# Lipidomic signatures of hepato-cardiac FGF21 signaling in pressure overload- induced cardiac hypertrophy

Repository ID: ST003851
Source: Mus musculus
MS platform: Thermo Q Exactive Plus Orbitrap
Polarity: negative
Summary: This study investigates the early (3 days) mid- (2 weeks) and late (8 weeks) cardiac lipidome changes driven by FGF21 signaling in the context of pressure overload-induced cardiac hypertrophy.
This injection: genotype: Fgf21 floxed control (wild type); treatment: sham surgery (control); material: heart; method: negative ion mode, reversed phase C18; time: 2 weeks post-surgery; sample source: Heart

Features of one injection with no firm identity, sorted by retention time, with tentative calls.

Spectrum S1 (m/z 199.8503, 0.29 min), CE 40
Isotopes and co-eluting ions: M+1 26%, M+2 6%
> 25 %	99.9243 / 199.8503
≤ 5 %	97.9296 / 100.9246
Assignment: Reads as inorganic or metal-containing ion. Confidence 0.80.

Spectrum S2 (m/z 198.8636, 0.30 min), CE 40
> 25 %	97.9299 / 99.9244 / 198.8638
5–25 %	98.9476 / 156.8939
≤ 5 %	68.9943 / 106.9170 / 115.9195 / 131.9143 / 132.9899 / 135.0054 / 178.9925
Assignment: Reads as inorganic or metal-containing ion. Confidence 0.80.

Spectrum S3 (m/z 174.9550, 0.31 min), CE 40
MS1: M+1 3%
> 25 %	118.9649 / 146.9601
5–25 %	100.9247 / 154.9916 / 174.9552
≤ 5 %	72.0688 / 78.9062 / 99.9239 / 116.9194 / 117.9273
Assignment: Reads as inorganic or metal-containing ion. Confidence 0.80.

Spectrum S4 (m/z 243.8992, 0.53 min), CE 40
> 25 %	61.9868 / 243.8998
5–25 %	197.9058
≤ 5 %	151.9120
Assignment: Reads as inorganic or metal-containing ion. This scan alone may not settle the call. Confidence 0.78.

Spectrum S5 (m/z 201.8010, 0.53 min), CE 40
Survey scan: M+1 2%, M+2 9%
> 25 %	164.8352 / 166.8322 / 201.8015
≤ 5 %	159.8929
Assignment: Reads as inorganic or metal-containing ion. Confidence 0.80.

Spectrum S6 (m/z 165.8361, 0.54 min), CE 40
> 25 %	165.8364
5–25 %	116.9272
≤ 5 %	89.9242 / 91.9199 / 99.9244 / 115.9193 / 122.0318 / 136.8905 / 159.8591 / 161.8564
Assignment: Reads as inorganic or metal-containing ion. Confidence 0.80.

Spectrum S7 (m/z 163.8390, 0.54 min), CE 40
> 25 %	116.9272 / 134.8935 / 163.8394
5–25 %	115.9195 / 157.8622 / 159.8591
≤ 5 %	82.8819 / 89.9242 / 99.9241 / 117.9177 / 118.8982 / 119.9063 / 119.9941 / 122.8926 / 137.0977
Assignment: Reads as inorganic or metal-containing ion. Confidence 0.80.

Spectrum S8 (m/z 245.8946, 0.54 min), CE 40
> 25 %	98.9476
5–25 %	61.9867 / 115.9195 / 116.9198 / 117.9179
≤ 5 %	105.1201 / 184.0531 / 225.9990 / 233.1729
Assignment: Reads as inorganic or metal-containing ion. Confidence 0.65.

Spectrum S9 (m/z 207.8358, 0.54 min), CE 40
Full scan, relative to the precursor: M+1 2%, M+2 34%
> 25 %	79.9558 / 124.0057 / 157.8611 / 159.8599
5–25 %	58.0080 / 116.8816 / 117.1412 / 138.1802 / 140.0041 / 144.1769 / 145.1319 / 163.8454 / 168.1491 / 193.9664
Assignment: Reads as inorganic or metal-containing ion. This scan alone may not settle the call. Confidence 0.76.

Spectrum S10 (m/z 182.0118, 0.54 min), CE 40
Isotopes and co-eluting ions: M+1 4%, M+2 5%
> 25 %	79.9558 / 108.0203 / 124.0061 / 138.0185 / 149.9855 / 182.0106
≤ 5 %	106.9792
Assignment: Mass differences fit CH4O to 149.9855. No confident formula. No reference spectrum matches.

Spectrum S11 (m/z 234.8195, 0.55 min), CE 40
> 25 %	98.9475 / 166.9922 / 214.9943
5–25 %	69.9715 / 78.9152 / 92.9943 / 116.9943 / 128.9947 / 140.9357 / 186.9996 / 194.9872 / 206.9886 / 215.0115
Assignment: Reads as inorganic or metal-containing ion. This scan alone may not settle the call. Confidence 0.78.

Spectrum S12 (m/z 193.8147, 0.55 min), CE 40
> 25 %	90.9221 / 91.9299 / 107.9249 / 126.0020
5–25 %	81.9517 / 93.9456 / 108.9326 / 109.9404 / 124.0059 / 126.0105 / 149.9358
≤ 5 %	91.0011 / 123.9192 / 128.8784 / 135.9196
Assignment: Reads as inorganic or metal-containing ion. Confidence 0.80.

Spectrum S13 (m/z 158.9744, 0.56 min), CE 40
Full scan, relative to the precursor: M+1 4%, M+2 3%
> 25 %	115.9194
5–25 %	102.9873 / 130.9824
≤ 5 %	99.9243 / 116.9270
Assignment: Reads as inorganic or metal-containing ion. Confidence 0.80.

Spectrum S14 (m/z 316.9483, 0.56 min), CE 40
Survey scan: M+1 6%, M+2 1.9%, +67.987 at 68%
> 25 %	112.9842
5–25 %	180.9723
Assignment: Reads as salt cluster ion (C5HO6F6Na2-). Confidence 0.95.

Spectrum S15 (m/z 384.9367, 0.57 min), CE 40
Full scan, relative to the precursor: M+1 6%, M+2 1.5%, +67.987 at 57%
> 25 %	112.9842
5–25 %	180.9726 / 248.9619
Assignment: Reads as salt cluster ion (C6O6F9Na2-). Confidence 0.96.

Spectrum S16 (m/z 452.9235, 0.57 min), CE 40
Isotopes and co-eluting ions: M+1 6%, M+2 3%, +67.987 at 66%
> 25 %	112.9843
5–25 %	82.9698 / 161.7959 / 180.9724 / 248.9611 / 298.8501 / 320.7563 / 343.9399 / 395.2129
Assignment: Reads as inorganic or metal-containing ion. Confidence 0.80.

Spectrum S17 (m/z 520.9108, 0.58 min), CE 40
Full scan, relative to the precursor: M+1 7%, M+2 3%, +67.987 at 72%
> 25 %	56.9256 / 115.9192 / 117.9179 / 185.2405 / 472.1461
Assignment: Reads as inorganic or metal-containing ion. Confidence 0.65.

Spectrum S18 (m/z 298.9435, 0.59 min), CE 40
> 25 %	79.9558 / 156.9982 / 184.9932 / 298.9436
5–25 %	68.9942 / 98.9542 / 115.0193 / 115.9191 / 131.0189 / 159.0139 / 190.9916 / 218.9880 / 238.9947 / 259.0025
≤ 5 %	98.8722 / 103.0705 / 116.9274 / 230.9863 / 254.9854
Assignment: Reads as inorganic or metal-containing ion. This scan alone may not settle the call. Confidence 0.78.

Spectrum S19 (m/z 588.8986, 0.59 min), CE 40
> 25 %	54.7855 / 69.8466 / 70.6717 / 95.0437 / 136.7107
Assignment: Reads as inorganic or metal-containing ion. This scan alone may not settle the call. Confidence 0.78.
